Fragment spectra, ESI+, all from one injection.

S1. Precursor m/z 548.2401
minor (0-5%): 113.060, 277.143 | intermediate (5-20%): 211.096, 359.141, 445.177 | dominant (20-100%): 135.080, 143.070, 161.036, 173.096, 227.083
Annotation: Small ions: 143.070 C7H11O3+, 135.080 C9H11O+. Formula candidates: C28H39NO8P+ (98% of fragment height). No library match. Elutes at 5.9 min.

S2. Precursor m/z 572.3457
intermediate (5-20%): 87.044 [C4H7O2+], 95.085 [C7H11+], 151.075 [C9H11O2+], 169.122 [C10H17O2+], 251.164 [C15H23O3+], 337.200 [C19H29O5+] | dominant (20-100%): 83.086 [C6H11+], 113.060 [C6H9O2+], 123.080 [C8H11O+], 169.086 [C9H13O3+]
Annotation: Likely formula C29H46O10 ([M+NH4]+, ion C29H50NO10+). (p = 0.87). Elutes at 6.0 min.

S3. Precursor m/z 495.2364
intermediate (5-20%): 87.044 [C4H7O2+], 153.091 [C9H13O2+] | dominant (20-100%): 143.070 [C7H11O3+], 173.096 [C12H13O+]
Annotation: Tentatively C=C(C)C(=O)OCC(O)COc1ccc(C(C)(C)c2ccc(OCC(O)COC(=O)C(=C)C)cc2)cc1 (C29H36O8, [M+H-H2O]+). (p = 0.63). Elutes at 6.0 min.
Candidates, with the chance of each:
- C=C(C)C(=O)OCC(O)COc1ccc(C(C)(C)c2ccc(OCC(O)COC(=O)C(=C)C)cc2)cc1 as [M+H-H2O]+ (63%)
- C=C(C)C(=O)OCC(O)COc1ccccc1C(CC)c1ccccc1OCC(O)COC(=O)C(=C)C as [M+H-H2O]+ (5%)
- C=C(C)C(=O)OCC(O)COc1ccc(C(C)(C)c2ccccc2OCC(O)COC(=O)C(=C)C)cc1 as [M+H-H2O]+ (4%)
- C=C(C)C(=O)OCC=COc1ccc(C(C)(C)c2ccc(OCC(O)COC(=O)C(=C)C)cc2)cc1 as [M+H]+ (in silico) (3%)
- C=C(C)C(=O)OCC(O)COc1ccc(C(CC)c2ccc(OCC(O)COC(=O)C(=C)C)cc2)cc1 as [M+H-H2O]+ (3%)
- not listed (22%)

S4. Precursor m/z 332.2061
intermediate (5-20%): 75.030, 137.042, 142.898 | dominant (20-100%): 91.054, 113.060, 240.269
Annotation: Small ions: 113.060 C6H9O2+, 91.054 C7H7+. Formula: undetermined. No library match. Elutes at 6.2 min.

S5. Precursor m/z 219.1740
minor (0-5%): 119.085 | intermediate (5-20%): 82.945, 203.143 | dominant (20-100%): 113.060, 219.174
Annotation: Ion formula C15H23O+; adduct and structure open. Elutes at 6.2 min.

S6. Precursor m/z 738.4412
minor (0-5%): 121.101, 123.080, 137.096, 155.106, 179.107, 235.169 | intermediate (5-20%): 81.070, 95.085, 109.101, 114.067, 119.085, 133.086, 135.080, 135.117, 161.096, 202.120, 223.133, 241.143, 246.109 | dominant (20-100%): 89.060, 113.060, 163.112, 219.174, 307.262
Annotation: Formula candidates: C39H64NO12+ (100% of fragment height). Under C39H64NO12+: main product ions: 307.262 C20H35O2+, 241.143 C13H21O4+, 235.169 C15H23O2+, 223.133 C13H19O3+, 219.174 C15H23O+, 179.107 C11H15O2+, 163.112 C11H15O+, 161.096 C11H13O+, 155.106 C9H15O2+, 137.096 C9H13O+, 135.117 C10H15+, 135.080 C9H11O+, 133.086 C6H13O3+, 123.080 C8H11O+, 121.101 C9H13+, 119.085 C9H11+, 113.060 C6H9O2+, 109.101 C8H13+, 95.085 C7H11+, 89.060 C4H9O2+, 81.070 C6H9+. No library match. Elutes at 6.3 min.

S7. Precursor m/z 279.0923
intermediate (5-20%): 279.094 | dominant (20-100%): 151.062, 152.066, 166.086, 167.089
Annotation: Formula candidates: C10H20N2O3PS+ (96% of fragment height). Top candidate: [M+H]+ of C10H19N2O3PS. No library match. Elutes at 6.3 min.

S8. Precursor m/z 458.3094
intermediate (5-20%): 101.096 [C6H13O+], 187.133 [C10H19O3+], 255.159 [C14H23O4+] | dominant (20-100%): 83.086 [C6H11+], 87.044 [C4H7O2+], 113.060 [C6H9O2+], 169.122 [C10H17O2+], 195.174 [C13H23O+]
Annotation: Ion formula C24H44NO7+; adduct and structure open. This scan alone may not settle the call. (p = 0.90). Elutes at 6.3 min.

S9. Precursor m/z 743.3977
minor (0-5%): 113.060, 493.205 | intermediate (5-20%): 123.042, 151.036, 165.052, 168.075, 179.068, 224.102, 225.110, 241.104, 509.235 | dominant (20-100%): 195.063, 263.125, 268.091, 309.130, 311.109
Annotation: Formula candidates: C39H60NaO12+ (100% of fragment height). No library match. Elutes at 6.3 min.

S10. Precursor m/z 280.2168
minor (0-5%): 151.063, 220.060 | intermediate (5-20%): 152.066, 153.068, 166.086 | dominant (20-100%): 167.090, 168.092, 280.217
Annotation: Tentative composition C17H28NO2+. The selected precursor is its M+2 isotope peak. Elutes at 6.3 min.

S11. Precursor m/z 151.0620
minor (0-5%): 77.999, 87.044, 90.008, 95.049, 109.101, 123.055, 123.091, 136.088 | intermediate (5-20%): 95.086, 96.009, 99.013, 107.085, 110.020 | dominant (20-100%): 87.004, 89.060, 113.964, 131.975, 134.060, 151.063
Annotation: Small ions: 89.060 C4H9O2+. Formula: undetermined. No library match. Elutes at 6.3 min.

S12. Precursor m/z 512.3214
intermediate (5-20%): 95.049 [C6H7O+], 99.044 [C5H7O2+], 113.060 [C6H9O2+], 123.044 [C7H7O2+], 141.054 [C7H9O3+], 309.169 [C17H25O5+] | dominant (20-100%): 83.086 [C6H11+], 87.044 [C4H7O2+], 169.122 [C10H17O2+]
Annotation: Tentative composition C27H46NO8+. (p = 0.51). Elutes at 6.4 min.

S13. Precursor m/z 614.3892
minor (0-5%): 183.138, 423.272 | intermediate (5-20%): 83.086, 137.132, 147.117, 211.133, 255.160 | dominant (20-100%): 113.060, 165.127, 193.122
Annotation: Formula candidates: C32H56NO10+ (97% of fragment height). Top candidate: [M+NH4]+ of C32H52O10. Under C32H56NO10+: fragments: 423.272 C24H39O6+, 255.160 C14H23O4+, 211.133 C12H19O3+, 193.122 C12H17O2+, 183.138 C11H19O2+, 165.127 C11H17O+, 147.117 C11H15+, 137.132 C10H17+, 113.060 C6H9O2+, 83.086 C6H11+. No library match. Elutes at 6.4 min.

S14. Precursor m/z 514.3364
intermediate (5-20%): 115.075 [C6H11O2+], 143.070 [C7H11O3+], 311.185 [C17H27O5+] | dominant (20-100%): 83.086 [C6H11+], 87.044 [C4H7O2+], 113.060 [C6H9O2+], 169.122 [C10H17O2+]
Annotation: Tentative composition C27H48NO8+. (p = 0.61). Elutes at 6.4 min.

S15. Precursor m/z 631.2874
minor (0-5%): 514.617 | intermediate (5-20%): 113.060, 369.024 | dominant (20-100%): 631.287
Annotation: Small ions: 113.060 C6H9O2+. Formula candidates: C35H44NaO9+ (69% of fragment height). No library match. Elutes at 6.5 min.

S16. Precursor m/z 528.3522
minor (0-5%): 111.080 [C7H11O+] | intermediate (5-20%): 157.086 [C8H13O3+], 297.205 [C17H29O4+], 325.201 [C18H29O5+] | dominant (20-100%): 83.086 [C6H11+], 87.044 [C4H7O2+], 129.091 [C7H13O2+], 169.122 [C10H17O2+]
Annotation: Likely formula C28H46O8 ([M+NH4]+, ion C28H50NO8+). (p = 0.80). Elutes at 6.7 min.

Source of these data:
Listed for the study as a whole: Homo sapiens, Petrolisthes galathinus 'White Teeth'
Mass spectrometer: Q Exactive
Extract: methanol-water (1:1)
Method: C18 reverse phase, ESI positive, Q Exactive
Title: phase2 1000 teeth
